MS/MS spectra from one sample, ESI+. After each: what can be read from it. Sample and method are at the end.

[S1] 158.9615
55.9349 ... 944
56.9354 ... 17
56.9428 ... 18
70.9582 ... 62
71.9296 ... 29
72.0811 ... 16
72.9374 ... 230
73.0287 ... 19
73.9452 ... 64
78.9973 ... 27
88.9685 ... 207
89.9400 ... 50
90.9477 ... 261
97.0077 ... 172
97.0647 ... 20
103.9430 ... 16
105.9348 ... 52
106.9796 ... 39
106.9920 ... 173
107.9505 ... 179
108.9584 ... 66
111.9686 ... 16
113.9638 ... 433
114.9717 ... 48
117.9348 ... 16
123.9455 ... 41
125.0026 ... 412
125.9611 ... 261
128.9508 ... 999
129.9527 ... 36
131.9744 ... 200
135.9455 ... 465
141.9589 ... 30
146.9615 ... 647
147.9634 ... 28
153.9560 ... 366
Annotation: Reads as inorganic or metal-containing ion. RT = 5 s

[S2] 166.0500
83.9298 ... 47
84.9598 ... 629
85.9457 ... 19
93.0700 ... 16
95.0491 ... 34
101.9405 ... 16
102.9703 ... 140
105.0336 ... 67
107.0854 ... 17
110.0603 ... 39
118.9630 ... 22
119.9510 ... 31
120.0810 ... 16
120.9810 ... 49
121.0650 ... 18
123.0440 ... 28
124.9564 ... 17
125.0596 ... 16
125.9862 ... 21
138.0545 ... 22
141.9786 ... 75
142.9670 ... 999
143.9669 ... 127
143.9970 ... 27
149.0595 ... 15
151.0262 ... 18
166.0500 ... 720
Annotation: Best ion formula, uncertain: C8H8NO3+. A better scan would help confirm this. Much of the strong signal is not assigned to this ion. RT = 4 s

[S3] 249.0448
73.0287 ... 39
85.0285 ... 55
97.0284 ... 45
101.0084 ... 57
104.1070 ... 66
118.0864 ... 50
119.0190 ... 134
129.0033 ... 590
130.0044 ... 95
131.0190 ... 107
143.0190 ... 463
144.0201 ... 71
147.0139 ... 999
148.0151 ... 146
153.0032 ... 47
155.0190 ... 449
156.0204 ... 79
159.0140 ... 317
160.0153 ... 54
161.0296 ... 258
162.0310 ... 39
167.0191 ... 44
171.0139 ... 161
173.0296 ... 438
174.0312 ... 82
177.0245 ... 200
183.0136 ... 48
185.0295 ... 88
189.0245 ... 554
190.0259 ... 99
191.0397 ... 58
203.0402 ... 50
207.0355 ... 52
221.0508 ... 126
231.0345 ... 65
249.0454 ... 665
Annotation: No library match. No formula scored well. Losses from the precursor: CO to 221.0508, C2H4O2 to 189.0245. RT = 16 s

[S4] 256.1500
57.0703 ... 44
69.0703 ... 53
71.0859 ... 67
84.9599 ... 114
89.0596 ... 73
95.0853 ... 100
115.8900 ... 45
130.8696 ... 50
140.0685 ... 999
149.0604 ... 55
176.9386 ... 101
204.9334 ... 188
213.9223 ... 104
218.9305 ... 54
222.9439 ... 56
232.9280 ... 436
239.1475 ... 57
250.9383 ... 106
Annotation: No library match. No formula scored well. Fragments with one fitting formula: 89.0596 C4H9O2+, 71.0859 C5H11+, 69.0703 C5H9+. RT = 7 s

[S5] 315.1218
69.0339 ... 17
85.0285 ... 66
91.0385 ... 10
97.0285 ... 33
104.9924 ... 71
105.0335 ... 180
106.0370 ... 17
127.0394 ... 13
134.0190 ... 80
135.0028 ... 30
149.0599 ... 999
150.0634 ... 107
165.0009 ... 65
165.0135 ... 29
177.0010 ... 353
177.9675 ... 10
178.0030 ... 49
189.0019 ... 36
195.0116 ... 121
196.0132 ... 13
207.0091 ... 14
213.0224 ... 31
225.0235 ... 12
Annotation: [M+H]+ of C18H18O5, probably Diethylene glycol dibenzoate, O=C(OCCOCCOC(=O)c1ccccc1)c1ccccc1. A better scan would help confirm this. RT = 14 s.
Candidates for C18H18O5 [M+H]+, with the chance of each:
  Diethylene glycol dibenzoate, O=C(OCCOCCOC(=O)c1ccccc1)c1ccccc1: 72%
  none of these: 28%

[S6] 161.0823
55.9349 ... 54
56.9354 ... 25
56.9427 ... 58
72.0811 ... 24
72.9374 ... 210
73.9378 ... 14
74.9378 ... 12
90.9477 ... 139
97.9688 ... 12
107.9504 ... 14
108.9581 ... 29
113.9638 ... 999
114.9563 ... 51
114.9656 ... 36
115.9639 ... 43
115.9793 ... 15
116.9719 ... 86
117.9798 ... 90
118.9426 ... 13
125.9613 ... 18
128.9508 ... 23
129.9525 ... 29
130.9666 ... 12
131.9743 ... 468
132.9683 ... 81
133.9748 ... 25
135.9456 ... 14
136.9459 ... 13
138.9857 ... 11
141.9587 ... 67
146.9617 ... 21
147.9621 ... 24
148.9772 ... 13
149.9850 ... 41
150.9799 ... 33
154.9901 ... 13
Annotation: Reads as inorganic or metal-containing ion. RT = 2 s

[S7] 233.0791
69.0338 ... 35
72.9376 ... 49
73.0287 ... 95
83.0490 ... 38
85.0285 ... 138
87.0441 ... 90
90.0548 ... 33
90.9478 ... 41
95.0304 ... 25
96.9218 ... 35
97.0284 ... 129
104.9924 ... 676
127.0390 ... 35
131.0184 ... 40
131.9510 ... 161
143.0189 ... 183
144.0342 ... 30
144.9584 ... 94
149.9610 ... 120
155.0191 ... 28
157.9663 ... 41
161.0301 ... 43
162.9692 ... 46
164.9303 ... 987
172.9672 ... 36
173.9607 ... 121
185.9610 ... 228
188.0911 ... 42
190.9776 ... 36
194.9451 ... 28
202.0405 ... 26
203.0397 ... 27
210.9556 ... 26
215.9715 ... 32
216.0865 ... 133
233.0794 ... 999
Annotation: Best ion formula, uncertain: C11H14NaO4+. A better scan would help confirm this. Much of the strong signal is not assigned to this ion. RT = 14 s

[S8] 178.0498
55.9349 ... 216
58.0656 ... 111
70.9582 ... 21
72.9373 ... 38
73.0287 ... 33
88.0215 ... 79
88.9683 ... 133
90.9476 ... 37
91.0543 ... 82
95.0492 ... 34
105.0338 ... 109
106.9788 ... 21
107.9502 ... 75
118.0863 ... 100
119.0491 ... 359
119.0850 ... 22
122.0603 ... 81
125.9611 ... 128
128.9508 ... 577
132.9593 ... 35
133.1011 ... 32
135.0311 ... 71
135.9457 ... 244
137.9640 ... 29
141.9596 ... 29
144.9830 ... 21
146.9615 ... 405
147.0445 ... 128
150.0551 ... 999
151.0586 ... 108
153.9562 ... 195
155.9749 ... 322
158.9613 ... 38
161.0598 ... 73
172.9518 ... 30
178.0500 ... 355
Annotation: Peaks explained: 150.0551 C8H8NO2+, 119.0491 C8H7O+, 105.0338 C7H5O+, 91.0543 C7H7+. Best ion formula, uncertain: C9H8NO3+. RT = 7 s

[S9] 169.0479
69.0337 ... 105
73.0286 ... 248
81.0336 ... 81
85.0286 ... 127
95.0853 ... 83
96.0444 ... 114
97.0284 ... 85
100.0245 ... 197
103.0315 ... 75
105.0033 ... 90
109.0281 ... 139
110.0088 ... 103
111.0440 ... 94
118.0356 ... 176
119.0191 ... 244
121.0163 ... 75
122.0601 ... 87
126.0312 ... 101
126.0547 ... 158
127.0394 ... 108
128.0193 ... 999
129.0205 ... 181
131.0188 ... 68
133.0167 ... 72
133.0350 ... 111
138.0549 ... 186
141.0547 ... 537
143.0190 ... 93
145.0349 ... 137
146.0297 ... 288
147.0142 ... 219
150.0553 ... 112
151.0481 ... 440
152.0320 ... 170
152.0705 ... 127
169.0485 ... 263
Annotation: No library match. No formula scored well. Fragments with one fitting formula: 127.0394 C6H7O3+, 85.0286 C4H5O2+, 73.0286 C3H5O2+. RT = 14 s

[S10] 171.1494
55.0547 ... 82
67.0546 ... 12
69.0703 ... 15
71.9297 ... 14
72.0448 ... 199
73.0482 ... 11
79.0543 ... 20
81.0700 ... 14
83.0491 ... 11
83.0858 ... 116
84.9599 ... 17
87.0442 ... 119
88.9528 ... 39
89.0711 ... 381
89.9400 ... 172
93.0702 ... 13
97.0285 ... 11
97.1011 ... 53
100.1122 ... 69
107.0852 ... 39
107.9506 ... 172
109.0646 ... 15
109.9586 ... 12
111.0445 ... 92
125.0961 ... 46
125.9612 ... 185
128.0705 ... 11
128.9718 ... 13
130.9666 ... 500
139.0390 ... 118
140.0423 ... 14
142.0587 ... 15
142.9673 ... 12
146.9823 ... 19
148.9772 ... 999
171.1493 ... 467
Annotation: Main product ions: 89.0711 C3H9N2O+, 83.0858 C6H11+, 72.0448 C3H6NO+, 55.0547 C4H7+. Best ion formula, uncertain: C9H19N2O+. Much of the strong signal is not assigned to this ion. RT = 6 s

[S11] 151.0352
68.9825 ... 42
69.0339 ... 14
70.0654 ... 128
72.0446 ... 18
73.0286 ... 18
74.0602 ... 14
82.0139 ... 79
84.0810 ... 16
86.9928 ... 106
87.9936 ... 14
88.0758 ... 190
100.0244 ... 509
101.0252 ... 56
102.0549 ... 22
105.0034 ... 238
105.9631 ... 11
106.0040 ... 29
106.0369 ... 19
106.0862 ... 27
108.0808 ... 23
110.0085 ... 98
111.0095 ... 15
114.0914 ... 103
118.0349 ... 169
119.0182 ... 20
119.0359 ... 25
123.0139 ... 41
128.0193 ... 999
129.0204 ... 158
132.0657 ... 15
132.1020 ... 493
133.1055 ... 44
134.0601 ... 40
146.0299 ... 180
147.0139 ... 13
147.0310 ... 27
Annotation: Probably not a sample metabolite as such: magnesium adduct ion, MgC5H7N2O2+. RT = 15 s

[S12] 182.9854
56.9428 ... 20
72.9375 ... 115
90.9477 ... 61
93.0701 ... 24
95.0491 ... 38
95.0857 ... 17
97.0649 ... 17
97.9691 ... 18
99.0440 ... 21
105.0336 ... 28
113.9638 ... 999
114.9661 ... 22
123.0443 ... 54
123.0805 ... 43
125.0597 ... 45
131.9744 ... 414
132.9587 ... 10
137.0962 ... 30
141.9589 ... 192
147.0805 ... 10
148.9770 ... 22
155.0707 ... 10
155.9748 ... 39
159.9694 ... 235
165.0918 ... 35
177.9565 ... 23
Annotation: Reads as inorganic or metal-containing ion. RT = 5 s

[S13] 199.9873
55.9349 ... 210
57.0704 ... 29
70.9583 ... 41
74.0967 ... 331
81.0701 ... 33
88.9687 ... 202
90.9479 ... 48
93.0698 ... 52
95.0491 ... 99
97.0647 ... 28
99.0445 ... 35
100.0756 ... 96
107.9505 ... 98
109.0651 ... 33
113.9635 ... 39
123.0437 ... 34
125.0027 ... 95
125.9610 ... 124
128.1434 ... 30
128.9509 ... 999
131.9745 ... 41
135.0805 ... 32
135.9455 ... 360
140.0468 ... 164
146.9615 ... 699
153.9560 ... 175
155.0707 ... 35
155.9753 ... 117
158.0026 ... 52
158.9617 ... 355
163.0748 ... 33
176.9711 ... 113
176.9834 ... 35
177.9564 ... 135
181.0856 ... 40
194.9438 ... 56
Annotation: Reads as inorganic or metal-containing ion. RT = 6 s

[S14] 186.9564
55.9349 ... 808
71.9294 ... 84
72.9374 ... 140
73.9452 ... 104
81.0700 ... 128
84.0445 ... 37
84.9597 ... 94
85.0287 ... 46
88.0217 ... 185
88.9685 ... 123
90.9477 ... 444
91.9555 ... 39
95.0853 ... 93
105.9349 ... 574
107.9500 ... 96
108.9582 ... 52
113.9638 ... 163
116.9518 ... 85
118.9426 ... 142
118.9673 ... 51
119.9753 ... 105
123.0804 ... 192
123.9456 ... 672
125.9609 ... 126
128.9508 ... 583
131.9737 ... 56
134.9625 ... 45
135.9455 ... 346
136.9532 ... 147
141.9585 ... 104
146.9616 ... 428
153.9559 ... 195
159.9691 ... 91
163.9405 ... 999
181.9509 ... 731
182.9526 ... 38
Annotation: Reads as inorganic or metal-containing ion. RT = 6 s

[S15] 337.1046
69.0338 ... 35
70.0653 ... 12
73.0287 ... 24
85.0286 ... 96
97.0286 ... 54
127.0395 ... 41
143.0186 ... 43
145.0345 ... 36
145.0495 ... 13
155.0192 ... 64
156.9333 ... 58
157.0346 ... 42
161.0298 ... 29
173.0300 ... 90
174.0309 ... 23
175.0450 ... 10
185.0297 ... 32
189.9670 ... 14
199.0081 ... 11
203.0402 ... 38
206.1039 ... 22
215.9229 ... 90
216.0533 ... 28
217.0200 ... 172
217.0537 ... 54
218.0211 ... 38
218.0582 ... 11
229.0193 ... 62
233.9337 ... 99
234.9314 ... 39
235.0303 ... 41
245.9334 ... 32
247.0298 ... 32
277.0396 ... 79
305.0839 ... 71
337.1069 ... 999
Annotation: Best ion formula, uncertain: C18H18NaO5+. Another ion of the same compound would help confirm this. RT = 15 s

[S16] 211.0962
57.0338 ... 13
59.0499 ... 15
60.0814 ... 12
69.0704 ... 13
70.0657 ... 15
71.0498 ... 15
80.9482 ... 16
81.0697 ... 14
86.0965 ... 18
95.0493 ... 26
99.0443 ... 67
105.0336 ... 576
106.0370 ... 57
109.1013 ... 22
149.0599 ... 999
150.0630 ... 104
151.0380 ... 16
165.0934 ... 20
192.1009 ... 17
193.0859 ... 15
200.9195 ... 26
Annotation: Main product ions: 149.0599 C9H9O2+, 105.0336 C7H5O+, 99.0443 C5H7O2+. Tentatively 2-(2-Hydroxyethoxy)ethyl benzoate, O=C(OCCOCCO)c1ccccc1 or a related isomer (C11H14O4, [M+H]+). RT = 4 s.
Candidates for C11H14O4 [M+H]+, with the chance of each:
  2-(2-Hydroxyethoxy)ethyl benzoate, O=C(OCCOCCO)c1ccccc1: 44%
  none of these: 56%

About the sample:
Source: Homo sapiens
MS platform: Q Exactive
Material: arm skin swab
Method: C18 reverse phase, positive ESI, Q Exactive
Time: day 1
Extract: ethanol-water (9:1)
